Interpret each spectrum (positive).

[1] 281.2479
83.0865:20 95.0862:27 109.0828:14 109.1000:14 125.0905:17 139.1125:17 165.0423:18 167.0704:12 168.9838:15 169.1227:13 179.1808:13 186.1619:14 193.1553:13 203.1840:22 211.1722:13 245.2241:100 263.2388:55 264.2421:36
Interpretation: The ion is C18H33O2+. tR 6.5 min.

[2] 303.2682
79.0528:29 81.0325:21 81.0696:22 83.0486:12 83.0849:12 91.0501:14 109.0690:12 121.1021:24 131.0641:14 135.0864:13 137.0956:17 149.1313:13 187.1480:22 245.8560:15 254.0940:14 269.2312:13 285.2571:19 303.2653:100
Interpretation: Ion formula probably C21H35O+. tR 6.5 min.

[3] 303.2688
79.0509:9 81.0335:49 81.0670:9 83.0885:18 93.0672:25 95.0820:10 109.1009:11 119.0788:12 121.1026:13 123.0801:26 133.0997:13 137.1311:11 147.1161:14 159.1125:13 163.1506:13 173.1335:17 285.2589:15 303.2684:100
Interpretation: Ion formula probably C21H35O+. tR 6.5 min.

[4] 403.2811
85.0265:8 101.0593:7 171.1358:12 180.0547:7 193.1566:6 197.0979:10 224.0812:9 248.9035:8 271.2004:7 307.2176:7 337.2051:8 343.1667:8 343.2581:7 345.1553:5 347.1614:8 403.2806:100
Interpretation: Ion formula probably C23H40NaO4+. A better scan would help confirm this. tR 6.5 min.

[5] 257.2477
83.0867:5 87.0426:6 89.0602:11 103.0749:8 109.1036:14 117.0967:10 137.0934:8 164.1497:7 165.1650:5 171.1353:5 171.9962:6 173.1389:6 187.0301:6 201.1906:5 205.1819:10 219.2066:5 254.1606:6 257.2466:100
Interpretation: Ion formula probably C16H33O2+. tR 6.8 min.

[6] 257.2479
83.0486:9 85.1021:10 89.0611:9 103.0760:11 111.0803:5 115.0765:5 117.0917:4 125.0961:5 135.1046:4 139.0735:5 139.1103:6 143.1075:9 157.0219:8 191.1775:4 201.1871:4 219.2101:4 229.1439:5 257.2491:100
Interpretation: Low-mass fragments fit 103.0760 C5H11O2+. tR 6.8 min.

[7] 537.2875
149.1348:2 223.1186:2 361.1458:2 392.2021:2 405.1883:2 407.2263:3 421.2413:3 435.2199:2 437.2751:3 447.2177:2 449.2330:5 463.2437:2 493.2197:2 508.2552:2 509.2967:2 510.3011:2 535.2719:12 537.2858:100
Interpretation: The ion is C33H37N4O3+. A better scan would help confirm this. tR 6.9 min.

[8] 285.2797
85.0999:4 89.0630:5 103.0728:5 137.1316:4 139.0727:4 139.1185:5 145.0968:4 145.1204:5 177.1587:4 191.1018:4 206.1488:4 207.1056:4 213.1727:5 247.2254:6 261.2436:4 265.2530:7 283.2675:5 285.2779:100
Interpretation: Ion formula probably C18H37O2+. tR 7.5 min.

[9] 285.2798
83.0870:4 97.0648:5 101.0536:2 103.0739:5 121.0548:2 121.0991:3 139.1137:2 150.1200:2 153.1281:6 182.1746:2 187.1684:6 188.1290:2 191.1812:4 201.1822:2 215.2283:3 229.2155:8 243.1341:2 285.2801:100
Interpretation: Mass differences fit C4H8 to 229.2155. tR 7.5 min.

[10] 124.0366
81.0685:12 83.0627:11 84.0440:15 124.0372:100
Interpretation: Ion formula probably C4H7NNaO2+. A better scan would help confirm this. tR 7.7 min.

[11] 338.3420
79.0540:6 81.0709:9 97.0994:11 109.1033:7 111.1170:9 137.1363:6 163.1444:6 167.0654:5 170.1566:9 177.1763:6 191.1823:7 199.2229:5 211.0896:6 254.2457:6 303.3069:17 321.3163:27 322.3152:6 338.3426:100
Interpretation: The ion is C22H44NO+. A better scan would help confirm this. tR 7.8 min.

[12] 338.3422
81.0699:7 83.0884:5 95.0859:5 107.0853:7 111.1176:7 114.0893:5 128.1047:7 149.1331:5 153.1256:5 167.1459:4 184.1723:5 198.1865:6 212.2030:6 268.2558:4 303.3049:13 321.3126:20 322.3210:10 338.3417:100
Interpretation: A weak lead: FA 22:1 amide, C22H43NO, [M+H]+. tR 7.8 min.

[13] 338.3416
83.0856:5[C6H11+] 95.0867:3 97.1005:6[C7H13+] 109.1005:5[C8H13+] 114.0898:6 123.1180:4 135.1167:4[C10H15+] 156.1387:4[C9H18NO+ (C13H26 lost)] 170.1543:4[C10H20NO+ (C12H24 lost)] 226.2136:5 247.2407:3 254.2466:3[C16H32NO+ (C6H12 lost)] 282.2765:6[C18H36NO+ (C4H8 lost)] 303.3084:14 304.3061:4 321.3137:28[C22H41O+ (NH3 lost)] 322.3179:7 338.3413:100[precursor]
Interpretation: Probably FA 22:1 amide, C22H43NO, as [M+H]+. A better scan would help confirm this. Confidence 0.81. tR 7.8 min.

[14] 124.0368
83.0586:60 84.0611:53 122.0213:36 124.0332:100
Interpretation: Ion formula probably C4H7NNaO2+. A better scan would help confirm this. tR 7.9 min.

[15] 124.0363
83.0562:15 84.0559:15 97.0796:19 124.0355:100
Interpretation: Ion formula probably C4H7NNaO2+. A better scan would help confirm this. tR 7.9 min.

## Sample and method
Source: Homo sapiens
MS platform: maXis
This injection: extract: methanol-water (1:1); method: reverse phase C18, ESI positive, maXis II; material: feces; clinical group: healthy
Dataset: twin study
Keywords: fecal, NAFLD, twins
Repository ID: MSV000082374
